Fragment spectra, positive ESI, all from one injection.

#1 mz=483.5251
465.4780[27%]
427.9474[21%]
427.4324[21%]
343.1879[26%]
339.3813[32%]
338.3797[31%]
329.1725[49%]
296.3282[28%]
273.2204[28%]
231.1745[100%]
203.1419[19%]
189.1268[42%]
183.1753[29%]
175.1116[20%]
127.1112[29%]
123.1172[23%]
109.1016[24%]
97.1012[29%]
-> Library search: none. No formula scored well. Low-mass fragments fit 123.1172 C9H15+, 109.1016 C8H13+, 97.1012 C7H13+. RT = 3384 s

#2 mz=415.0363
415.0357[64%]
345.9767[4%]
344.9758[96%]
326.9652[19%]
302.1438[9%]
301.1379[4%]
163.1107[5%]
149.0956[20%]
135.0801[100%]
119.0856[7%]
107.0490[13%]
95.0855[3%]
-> Reads as inorganic or metal-containing ion. A better scan would help confirm this. (p = 0.78). RT = 3391 s

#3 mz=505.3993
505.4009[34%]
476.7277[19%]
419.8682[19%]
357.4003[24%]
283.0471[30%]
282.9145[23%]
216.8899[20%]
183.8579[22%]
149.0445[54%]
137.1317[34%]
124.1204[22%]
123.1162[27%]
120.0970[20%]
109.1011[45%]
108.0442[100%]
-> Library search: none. No formula scored well. Low-mass fragments fit 137.1317 C10H17+, 123.1162 C9H15+, 109.1011 C8H13+. RT = 3404 s

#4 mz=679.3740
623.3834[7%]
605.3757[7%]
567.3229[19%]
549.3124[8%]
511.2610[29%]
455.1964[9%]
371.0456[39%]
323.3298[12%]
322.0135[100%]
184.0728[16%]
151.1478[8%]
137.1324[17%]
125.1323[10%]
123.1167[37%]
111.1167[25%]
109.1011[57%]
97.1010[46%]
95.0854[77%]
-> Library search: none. No formula scored well. Low-mass fragments fit 151.1478 C11H19+, 137.1324 C10H17+, 125.1323 C9H17+, 123.1167 C9H15+, 111.1167 C8H15+, 109.1011 C8H13+, 97.1010 C7H13+, 95.0854 C7H11+. RT = 3405 s

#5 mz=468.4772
450.4651[40%] <C30H60NO+ loss of H2O>
422.3994[13%]
408.4182[14%] <C27H54NO+ loss of C3H8O>
338.3789[30%] <C23H48N+>
329.1709[100%]
324.3253[20%] <C21H42NO+>
284.2759[11%]
229.1027[11%]
212.0805[12%]
200.2373[13%] <C13H30N+>
195.9024[11%]
123.1176[15%] <C9H15+>
118.0865[25%] <C5H12NO2+>
109.1008[21%] <C8H13+>
106.8888[12%]
100.0756[50%] <C5H10NO+>
96.0880[14%]
95.0852[17%] <C7H11+>
-> Ion formula probably C30H62NO2+. (p = 0.76). RT = 3411 s

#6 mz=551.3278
551.3301[6%] <C34H48O4P+ precursor>
532.5464[4%]
495.2648[100%] <C30H40O4P+ loss of C4H8>
439.2028[48%] <C26H32O4P+>
383.1400[9%] <C22H24O4P+>
284.2945[8%]
-> Ion C34H48O4P+, likely [M+H]+ of C34H47O4P; structure open. (p = 0.75). RT = 3412 s.
Possible structures for C34H47O4P [M+H]+ (probability): bis(2,4-ditert-butylphenyl) phenyl phosphate, CC(C)(C)c1ccc(OP(=O)(Oc2ccccc2)Oc2ccc(C(C)(C)C)cc2C(C)(C)C)c(C(C)(C)C)c1 (28%); CC(C)(C)c1ccc(OP(=O)(Oc2ccc(C(C)(C)C)cc2)Oc2ccc(C(C)(C)C)cc2C(C)(C)C)cc1 (in silico) (3%); not listed (69%)

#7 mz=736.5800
736.5745[4%]
186.0775[11%]
185.0768[25%]
184.0731[100%] <C5H15NO4P+>
-> Tentatively the lipid PC O-32:0;O (C40H82NO8P, [M+H]+). (p = 0.83). RT = 3417 s

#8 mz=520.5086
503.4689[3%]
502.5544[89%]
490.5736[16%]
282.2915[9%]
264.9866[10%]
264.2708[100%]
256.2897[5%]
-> Ion formula probably C34H66NO2+. Much of the strong signal is not assigned to this ion. RT = 3418 s

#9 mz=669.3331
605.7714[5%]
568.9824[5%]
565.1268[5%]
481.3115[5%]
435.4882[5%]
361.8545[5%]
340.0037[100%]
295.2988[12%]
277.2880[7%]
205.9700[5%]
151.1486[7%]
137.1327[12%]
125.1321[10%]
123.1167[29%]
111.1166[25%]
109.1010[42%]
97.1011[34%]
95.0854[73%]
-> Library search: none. No formula scored well. Low-mass fragments fit 151.1486 C11H19+, 137.1327 C10H17+, 125.1321 C9H17+, 123.1167 C9H15+, 111.1166 C8H15+, 109.1010 C8H13+, 97.1011 C7H13+, 95.0854 C7H11+. RT = 3452 s

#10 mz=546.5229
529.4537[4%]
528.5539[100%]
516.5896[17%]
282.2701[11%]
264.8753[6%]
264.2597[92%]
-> The ion is C36H68NO2+. A better scan would help confirm this. Much of the strong signal is not assigned to this ion. RT = 3462 s

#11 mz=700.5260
682.5895[23%]
559.5618[3%]
390.2874[60%]
388.3185[6%]
364.8707[6%]
364.2638[100%] <C25H34NO+>
362.2852[8%] <C26H36N+>
337.3109[29%] <C22H41O2+>
311.2724[10%] <C23H35+>
-> Probably PE 34:1, C39H76NO8P, as [M+H-H2O]+. (p = 0.77). RT = 3465 s

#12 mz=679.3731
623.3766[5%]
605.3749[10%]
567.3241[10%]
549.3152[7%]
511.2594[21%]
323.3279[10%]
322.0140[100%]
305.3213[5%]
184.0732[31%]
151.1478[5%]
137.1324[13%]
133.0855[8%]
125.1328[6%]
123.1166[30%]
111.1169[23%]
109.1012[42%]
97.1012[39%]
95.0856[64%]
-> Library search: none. No formula scored well. Low-mass fragments fit 151.1478 C11H19+, 137.1324 C10H17+, 125.1328 C9H17+, 123.1166 C9H15+, 111.1169 C8H15+, 109.1012 C8H13+, 97.1012 C7H13+, 95.0856 C7H11+. RT = 3479 s

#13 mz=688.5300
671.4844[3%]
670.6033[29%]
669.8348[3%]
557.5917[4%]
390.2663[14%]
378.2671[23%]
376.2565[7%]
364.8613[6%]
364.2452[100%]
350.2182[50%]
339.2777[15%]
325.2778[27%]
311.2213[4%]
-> The ion is C38H75NO7P+. A better scan would help confirm this. RT = 3484 s

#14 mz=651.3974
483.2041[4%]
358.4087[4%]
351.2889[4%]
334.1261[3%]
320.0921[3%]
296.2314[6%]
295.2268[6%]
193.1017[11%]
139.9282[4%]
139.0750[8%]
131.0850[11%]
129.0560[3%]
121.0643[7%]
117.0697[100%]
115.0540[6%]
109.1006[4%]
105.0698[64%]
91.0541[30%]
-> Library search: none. Tentative formulas, best first: C32H59O13+ (78% of fragment height). Low-mass fragments fit 131.0850 C10H11+, 117.0697 C9H9+, 115.0540 C9H7+, 105.0698 C8H9+, 91.0541 C7H7+. Possible markers: 91.0541 (benzyl or tropylium). RT = 3490 s

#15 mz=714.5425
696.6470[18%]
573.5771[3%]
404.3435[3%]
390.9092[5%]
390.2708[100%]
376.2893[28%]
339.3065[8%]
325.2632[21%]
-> The ion is C40H77NO7P+. A better scan would help confirm this. RT = 3493 s

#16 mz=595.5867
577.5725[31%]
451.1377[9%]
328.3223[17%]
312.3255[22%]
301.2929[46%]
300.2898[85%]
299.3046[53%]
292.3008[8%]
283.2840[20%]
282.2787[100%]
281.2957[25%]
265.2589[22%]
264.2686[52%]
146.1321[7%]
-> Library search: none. Tentative formulas, best first: C36H75N4O2+ (71% of fragment height). RT = 3507 s

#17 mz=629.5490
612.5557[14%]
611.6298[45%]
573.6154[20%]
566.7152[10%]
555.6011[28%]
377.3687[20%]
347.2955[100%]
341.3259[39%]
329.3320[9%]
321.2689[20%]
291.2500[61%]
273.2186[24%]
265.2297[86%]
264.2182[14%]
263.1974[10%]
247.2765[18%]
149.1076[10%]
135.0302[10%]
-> Ion formula probably C41H73O4+. Much of the strong signal is not assigned to this ion. RT = 3520 s

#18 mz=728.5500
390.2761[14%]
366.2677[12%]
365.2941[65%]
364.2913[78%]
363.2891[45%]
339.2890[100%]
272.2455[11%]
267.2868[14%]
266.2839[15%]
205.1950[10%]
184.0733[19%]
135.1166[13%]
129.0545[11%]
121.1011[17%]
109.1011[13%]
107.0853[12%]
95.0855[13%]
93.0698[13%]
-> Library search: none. No formula scored well. Low-mass fragments fit 135.1166 C10H15+, 129.0545 C6H9O3+, 121.1011 C9H13+, 109.1011 C8H13+, 107.0853 C8H11+, 95.0855 C7H11+, 93.0698 C7H9+. RT = 3523 s

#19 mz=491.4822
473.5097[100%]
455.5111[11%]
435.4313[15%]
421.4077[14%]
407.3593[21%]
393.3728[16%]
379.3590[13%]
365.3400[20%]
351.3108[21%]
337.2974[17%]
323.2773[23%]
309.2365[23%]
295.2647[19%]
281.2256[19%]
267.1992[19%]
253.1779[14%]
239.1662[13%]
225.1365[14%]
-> Ion formula probably C33H63O2+. A better scan would help confirm this. Much of the strong signal is not assigned to this ion. RT = 3532 s

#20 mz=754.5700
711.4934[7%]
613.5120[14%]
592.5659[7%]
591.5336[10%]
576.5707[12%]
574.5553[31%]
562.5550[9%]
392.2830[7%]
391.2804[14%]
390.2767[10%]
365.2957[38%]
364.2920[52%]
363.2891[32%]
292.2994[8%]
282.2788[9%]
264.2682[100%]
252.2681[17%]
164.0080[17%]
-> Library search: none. No formula scored well. RT = 3533 s

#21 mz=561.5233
279.2677[59%] <C19H35O+>
265.2697[7%]
264.2682[13%]
151.1475[9%] <C11H19+>
149.1325[18%] <C11H17+>
137.1322[10%] <C10H17+>
135.1166[37%] <C10H15+>
123.1166[32%] <C9H15+>
121.1011[53%] <C9H13+>
111.1167[18%] <C8H15+>
109.1010[72%] <C8H13+>
107.0855[36%] <C8H11+>
105.0695[9%] <C8H9+>
97.1010[40%] <C7H13+>
97.0647[30%] <C6H9O+>
95.0855[100%] <C7H11+>
93.0699[41%] <C7H9+>
91.0542[16%] <C7H7+>
-> Ion C37H69O3+, likely [M+H]+ of C37H68O3; structure open. (p = 0.80). RT = 3539 s

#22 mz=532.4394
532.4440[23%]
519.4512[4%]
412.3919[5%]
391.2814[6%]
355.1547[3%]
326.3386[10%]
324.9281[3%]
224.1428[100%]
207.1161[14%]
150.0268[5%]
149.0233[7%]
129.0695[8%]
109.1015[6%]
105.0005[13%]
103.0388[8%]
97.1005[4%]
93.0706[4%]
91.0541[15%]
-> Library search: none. Tentative formulas, best first: C30H62NO4S+ (67% of fragment height). Top candidate: [M+H]+ of C30H61NO4S. If C30H62NO4S+: peaks explained: 412.3919 C29H50N+, 129.0695 C10H9+, 109.1015 C8H13+, 105.0005 C3H5O2S+, 103.0388 C4H7O3+, 91.0541 C7H7+. RT = 3540 s

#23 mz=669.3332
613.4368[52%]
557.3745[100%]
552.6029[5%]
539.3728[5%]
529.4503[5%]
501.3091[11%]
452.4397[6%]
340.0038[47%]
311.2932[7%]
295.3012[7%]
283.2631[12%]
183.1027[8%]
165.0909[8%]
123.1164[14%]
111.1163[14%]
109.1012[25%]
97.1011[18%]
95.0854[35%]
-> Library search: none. No formula scored well. Low-mass fragments fit 123.1164 C9H15+, 111.1163 C8H15+, 109.1012 C8H13+, 97.1011 C7H13+, 95.0854 C7H11+. RT = 3574 s

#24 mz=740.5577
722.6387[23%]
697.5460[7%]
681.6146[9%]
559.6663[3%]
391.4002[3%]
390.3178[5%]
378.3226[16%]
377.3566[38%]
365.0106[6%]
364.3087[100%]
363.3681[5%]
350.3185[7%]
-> The ion is C42H79NO7P+. A better scan would help confirm this. (p = 0.97). RT = 3581 s

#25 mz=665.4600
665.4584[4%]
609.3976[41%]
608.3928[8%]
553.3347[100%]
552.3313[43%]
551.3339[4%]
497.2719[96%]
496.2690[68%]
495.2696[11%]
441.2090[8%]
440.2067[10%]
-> Ion formula probably C42H64O4P+. The selected precursor is its M+2 isotope peak. RT = 3585 s

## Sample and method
Species: Homo sapiens
Instrument: LTQ Orbitrap Velos
Material: primary human airway epithelial cells
Extract: MPLEx chloroform/methanol, lipid phase
Method: lipidomics, positive mode, LC-MS/MS, LTQ Orbitrap Velos
Treatment: mock infection
Time: 48 h
Dataset: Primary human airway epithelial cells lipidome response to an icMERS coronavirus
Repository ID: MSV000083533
